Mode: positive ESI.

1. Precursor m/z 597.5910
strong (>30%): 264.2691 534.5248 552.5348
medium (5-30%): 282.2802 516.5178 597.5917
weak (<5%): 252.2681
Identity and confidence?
Probably Cer 37:1;O2, C37H73NO3, as [M+NH4]+. RT = 7.1 min.
Peak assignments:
252.2681 = C17H34N+
264.2691 = C18H34N+
282.2802 = C18H36NO+
516.5178 = C35H66NO+ (C2H11NO2 lost)
534.5248 = C35H68NO2+ (C2H9NO lost)
552.5348 = C35H70NO3+ (C2H7N lost)
597.5917 = C37H77N2O3+ (precursor)

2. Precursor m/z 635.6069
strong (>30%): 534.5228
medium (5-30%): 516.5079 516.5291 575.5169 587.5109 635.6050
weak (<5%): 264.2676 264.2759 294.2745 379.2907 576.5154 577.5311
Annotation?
Likely inorganic or metal-containing ion. RT = 7.1 min

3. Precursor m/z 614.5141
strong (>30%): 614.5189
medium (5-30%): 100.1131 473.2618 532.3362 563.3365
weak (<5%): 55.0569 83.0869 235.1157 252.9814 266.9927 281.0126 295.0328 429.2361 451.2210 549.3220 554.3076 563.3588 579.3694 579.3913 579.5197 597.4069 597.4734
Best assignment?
By mass alone: 100.1131 C6H14N+, 83.0869 C6H11+. RT = 7.4 min

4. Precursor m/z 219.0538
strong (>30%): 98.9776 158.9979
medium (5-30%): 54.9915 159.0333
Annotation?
Likely metal adduct ion. RT = 7.4 min

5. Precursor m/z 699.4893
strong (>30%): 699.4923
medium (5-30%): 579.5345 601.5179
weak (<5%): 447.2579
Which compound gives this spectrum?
Ion formula probably C37H73NaO8P+. RT = 7.5 min.
Peak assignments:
579.5345 = C35H72NaO4+
601.5179 = C37H70NaO4+ (H3PO4 lost)
699.4923 = C37H73NaO8P+ (precursor)

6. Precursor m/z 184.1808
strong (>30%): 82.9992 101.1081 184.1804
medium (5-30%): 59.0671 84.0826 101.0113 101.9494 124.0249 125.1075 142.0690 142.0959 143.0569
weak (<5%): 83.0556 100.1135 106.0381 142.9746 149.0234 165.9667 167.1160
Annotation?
Ion formula probably C10H22N3+. This ion alone may not settle the call. RT = 7.5 min

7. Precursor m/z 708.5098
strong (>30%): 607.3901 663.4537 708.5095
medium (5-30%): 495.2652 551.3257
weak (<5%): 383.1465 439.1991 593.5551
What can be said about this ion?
Losses from the precursor: C2H7N to 663.4537. Formula candidates: C42H72NNaO4P+ (97% of fragment height). RT = 7.6 min

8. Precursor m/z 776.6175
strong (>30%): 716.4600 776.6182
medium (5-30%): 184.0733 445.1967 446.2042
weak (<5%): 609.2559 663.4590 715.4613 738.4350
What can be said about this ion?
Composition C43H87NO8P+; not identified further. This scan alone may not settle the call. RT = 7.6 min

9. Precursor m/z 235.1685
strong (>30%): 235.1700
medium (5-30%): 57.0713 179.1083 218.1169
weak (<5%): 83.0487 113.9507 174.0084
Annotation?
Tentatively 3,5-Ditert-butyl-4-hydroxybenzaldehyde, CC(C)(C)c1cc(C=O)cc(C(C)(C)C)c1O (C15H22O2, [M+H]+). RT = 7.7 min

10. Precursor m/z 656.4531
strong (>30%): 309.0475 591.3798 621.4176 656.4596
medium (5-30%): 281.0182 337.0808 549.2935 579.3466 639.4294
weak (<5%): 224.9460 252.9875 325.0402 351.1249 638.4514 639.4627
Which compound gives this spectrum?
Losses from the precursor: NH3 to 639.4294, H2O + NH3 to 621.4176. RT = 7.7 min

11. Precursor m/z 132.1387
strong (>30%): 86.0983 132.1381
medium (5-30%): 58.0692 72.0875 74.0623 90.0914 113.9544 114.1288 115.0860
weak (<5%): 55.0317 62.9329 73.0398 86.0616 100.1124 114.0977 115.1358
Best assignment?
Ion formula probably C7H18NO+. This scan alone may not settle the call. Some main peaks are unassigned, so the spectrum may be mixed. RT = 7.8 min

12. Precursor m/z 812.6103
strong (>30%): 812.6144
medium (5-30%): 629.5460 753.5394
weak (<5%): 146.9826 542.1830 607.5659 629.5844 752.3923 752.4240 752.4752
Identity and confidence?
Ion formula probably C44H88NNaO8P+. RT = 7.9 min.
Peak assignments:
146.9826 = C2H5NaO4P+
753.5394 = C41H79NaO8P+ (C3H9N lost)
812.6144 = C44H88NNaO8P+ (precursor)

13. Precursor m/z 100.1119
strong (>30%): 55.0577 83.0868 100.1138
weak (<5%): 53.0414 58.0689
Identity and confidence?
Losses from the precursor: NH3 to 83.0868. By mass alone: 83.0868 C6H11+. RT = 7.9 min

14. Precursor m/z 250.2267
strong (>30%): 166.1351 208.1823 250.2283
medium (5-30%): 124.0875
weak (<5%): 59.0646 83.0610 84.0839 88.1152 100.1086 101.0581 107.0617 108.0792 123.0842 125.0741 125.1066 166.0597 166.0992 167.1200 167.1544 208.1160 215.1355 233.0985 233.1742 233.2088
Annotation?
Likely formula C15H27N3 ([M+H]+, ion C15H28N3+). RT = 8.1 min.
Peak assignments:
124.0875 = C6H10N3+
125.1066 = C7H13N2+
166.1351 = C9H16N3+ (C6H12 lost)
167.1544 = C10H19N2+ (C5H9N lost)
208.1823 = C12H22N3+ (C3H6 lost)
250.2283 = C15H28N3+ (precursor)

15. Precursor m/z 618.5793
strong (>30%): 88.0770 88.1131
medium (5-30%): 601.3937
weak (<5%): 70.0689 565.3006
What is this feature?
Ion formula probably C40H76NO3+. RT = 8.2 min.
Peak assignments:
88.0770 = C4H10NO+
88.1131 = C5H14N+

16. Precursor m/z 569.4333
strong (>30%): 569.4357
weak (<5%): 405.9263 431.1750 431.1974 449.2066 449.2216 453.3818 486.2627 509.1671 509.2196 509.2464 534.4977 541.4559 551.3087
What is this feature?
Composition C35H62KO3+; not identified further. This ion alone may not settle the call. RT = 8.2 min

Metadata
This injection: method: reversed-phase LC-MS, positive mode, QTOF; material: lipid standards; run type: standard
Dataset: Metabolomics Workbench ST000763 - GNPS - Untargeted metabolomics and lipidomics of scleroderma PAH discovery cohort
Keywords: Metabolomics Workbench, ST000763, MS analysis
